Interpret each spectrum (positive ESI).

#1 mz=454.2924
(313.274 100) (C19H37O3+),
(184.073 42),
(367.282 12),
(413.265 9) (C19H42O7P+ (C2H3N lost)),
(282.279 8) (C18H36NO+),
(95.085 7) (C7H11+),
(313.238 7) (C18H33O4+),
(155.010 6) (C3H8O5P+),
(86.096 6) (C5H12N+),
(351.287 5),
(124.999 5) (C2H6O4P+),
(424.378 4),
(94.131 4),
(83.086 3),
(109.101 3),
(83.107 3)
Result: Ion formula C21H45NO7P+; adduct and structure open. Likely class: Glycerophospholipids. This scan alone may not settle the call. Confidence 0.95. Retention time: 291 s.

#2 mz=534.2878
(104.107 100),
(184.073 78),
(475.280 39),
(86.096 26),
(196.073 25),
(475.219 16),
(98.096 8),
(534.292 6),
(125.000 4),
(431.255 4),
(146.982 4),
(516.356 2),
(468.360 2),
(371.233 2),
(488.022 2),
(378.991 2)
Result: Fragments with one fitting formula: 104.107 C5H14NO+, 98.096 C6H12N+, 86.096 C5H12N+. Commonly read as 104.107 (choline), though other structures fit. No formula scored well. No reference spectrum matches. Retention time: 294 s.

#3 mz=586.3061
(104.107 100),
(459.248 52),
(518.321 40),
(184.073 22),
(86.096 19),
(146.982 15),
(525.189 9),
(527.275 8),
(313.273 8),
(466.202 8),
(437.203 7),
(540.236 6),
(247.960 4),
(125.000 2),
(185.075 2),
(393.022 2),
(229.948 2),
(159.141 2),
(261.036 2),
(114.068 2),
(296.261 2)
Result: Fragments with one fitting formula: 104.107 C5H14NO+, 86.096 C5H12N+. Commonly read as 104.107 (choline), though other structures fit. No formula scored well. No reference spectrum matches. Retention time: 293 s.

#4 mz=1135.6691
(184.073 100),
(86.096 14) (C5H12N+),
(568.338 13),
(146.982 7),
(125.000 4) (C2H6O4P+),
(104.107 3),
(567.327 3),
(198.089 2),
(507.249 2),
(590.319 2),
(550.328 1),
(533.255 1),
(531.242 1),
(566.322 1),
(592.330 1),
(591.326 1)
Result: Ion formula probably C60H101N2O14P2+. Confidence 0.69. Retention time: 281 s.

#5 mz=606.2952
(547.218 100),
(162.956 81) (C2H5KO4P+),
(86.096 80) (C5H12N+),
(184.073 44),
(606.295 33) (C30H50KNO7P+ (precursor)),
(104.107 23) (C5H14NO+),
(486.223 5),
(297.345 5),
(92.883 4),
(346.141 4),
(519.195 4),
(296.067 4),
(154.971 4),
(191.113 4),
(85.105 3)
Result: Ion formula probably C30H50KNO7P+. This ion alone may not settle the call. Confidence 0.63. Retention time: 280 s.

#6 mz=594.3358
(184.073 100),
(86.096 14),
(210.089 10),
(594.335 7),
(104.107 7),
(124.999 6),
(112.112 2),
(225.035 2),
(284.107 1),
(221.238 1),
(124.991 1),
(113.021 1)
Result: Fragments with one fitting formula: 104.107 C5H14NO+, 86.096 C5H12N+. Candidate ion formulas, none certain: C28H49N3NaO9+, score 0.10. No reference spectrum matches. Retention time: 282 s.

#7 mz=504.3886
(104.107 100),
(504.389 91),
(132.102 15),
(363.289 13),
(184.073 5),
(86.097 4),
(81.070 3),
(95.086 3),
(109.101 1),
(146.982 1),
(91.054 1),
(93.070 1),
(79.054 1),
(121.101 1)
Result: Fragments with one fitting formula: 132.102 C6H14NO2+, 104.107 C5H14NO+. Commonly read as 104.107 (choline), though other structures fit. Candidate ion formulas, none certain: C27H54NO7+, score 0.51. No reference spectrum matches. Retention time: 288 s.

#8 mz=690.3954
(507.329 100) (C27H48NaO7+),
(184.073 80),
(631.320 71) (C29H53NaO11P+ (C3H9N lost)),
(690.395 39) (C32H62NNaO11P+ (precursor)),
(86.096 39) (C5H12N+),
(313.273 14) (C19H37O3+),
(146.982 14) (C2H5NaO4P+),
(489.318 8),
(125.000 6),
(137.060 6) (C8H9O2+),
(463.304 6) (C25H44NaO6+),
(104.107 4),
(441.239 4),
(607.015 3),
(455.508 2),
(126.038 2),
(301.103 2),
(98.015 2),
(79.054 2)
Result: A weak lead: PC 24:1;O3, C32H62NO11P, [M+Na]+. Confidence 0.63. Retention time: 291 s.

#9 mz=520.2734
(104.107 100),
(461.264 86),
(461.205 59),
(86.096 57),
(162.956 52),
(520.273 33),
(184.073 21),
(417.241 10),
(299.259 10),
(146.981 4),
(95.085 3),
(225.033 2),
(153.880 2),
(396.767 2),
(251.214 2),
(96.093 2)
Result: Fragments with one fitting formula: 104.107 C5H14NO+, 86.096 C5H12N+. Commonly read as 104.107 (choline), though other structures fit. No formula scored well. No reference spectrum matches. Retention time: 274 s.

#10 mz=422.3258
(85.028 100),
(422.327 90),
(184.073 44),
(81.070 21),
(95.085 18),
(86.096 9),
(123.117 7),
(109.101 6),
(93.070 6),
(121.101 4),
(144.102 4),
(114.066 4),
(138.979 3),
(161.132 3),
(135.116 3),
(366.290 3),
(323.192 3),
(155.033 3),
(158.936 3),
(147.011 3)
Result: Fragments with one fitting formula: 123.117 C9H15+, 109.101 C8H13+, 95.085 C7H11+, 93.070 C7H9+, 86.096 C5H12N+, 85.028 C4H5O2+, 81.070 C6H9+. No formula scored well. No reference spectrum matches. Retention time: 287 s.

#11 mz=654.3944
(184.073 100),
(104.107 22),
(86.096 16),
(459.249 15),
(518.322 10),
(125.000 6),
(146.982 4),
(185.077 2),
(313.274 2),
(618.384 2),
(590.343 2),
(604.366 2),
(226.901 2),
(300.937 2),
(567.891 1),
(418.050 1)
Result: Fragments with one fitting formula: 104.107 C5H14NO+, 86.096 C5H12N+. Commonly read as 104.107 (choline), though other structures fit. No formula scored well. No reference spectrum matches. Retention time: 292 s.

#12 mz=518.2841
(146.982 100) (C2H5NaO4P+),
(313.237 31) (C18H33O4+),
(459.210 28),
(86.096 25) (C5H12N+),
(518.284 24) (C23H46NNaO8P+ (precursor)),
(413.206 14) (C19H35NaO6P+),
(184.073 8),
(95.085 4) (C7H11+),
(335.219 4) (C18H32NaO4+),
(450.298 3),
(472.279 3),
(85.101 3),
(81.070 3),
(211.206 2),
(104.107 2),
(391.224 2),
(109.101 2),
(125.000 2),
(123.117 2),
(163.015 2),
(97.101 1),
(137.132 1)
Result: Ion formula probably C23H46NNaO8P+. Likely class: Glycerophospholipids. Confidence 0.70. Retention time: 277 s.
Chance of each structure: CCCCCCCCCCCCCC(=O)OCC(COP(=O)([O-])OCC[N+](C)(C)C)OC=O as [M+Na]+ (in silico) 0.14 | CCCCCCCCCCCCCC(=O)OC(COC=O)COP(=O)(O)OCC[N+](C)(C)C as [M+Na]+ 0.05 | not listed 0.81

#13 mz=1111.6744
(184.073 100),
(104.107 21) (C5H14NO+),
(86.096 14) (C5H12N+),
(544.338 13),
(568.335 11),
(146.982 8),
(80.028 5)
Result: A weak lead: LPC 21:5, C29H50NO7P, [2M+H]+. This ion alone may not settle the call. Confidence 0.79. Retention time: 282 s.

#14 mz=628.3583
(445.292 100),
(184.073 87),
(569.284 56) (C27H47NaO9P+ (C3H9N lost)),
(86.097 46) (C5H12N+),
(628.356 42) (C30H56NNaO9P+ (precursor)),
(146.981 35) (C2H5NaO4P+),
(104.107 9) (C5H14NO+),
(124.999 8),
(311.258 7) (C19H35O3+)
Result: C30H56NNaO9P+; most likely C30H56NO9P as [M+Na]+. No structure assigned. Likely class: Glycerophospholipids. Confidence 0.95. Retention time: 292 s.

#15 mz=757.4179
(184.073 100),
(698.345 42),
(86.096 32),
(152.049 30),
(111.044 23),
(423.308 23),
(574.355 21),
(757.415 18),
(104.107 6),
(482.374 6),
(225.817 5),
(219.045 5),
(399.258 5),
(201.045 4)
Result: Neutral losses: C3H9N to 698.345. Fragments with one fitting formula: 111.044 C6H7O2+, 104.107 C5H14NO+, 86.096 C5H12N+. No formula scored well. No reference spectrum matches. Retention time: 275 s.

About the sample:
Sample origin: Tunicata
Acquired on: 6545 Q-TOF LC/MS
Preparation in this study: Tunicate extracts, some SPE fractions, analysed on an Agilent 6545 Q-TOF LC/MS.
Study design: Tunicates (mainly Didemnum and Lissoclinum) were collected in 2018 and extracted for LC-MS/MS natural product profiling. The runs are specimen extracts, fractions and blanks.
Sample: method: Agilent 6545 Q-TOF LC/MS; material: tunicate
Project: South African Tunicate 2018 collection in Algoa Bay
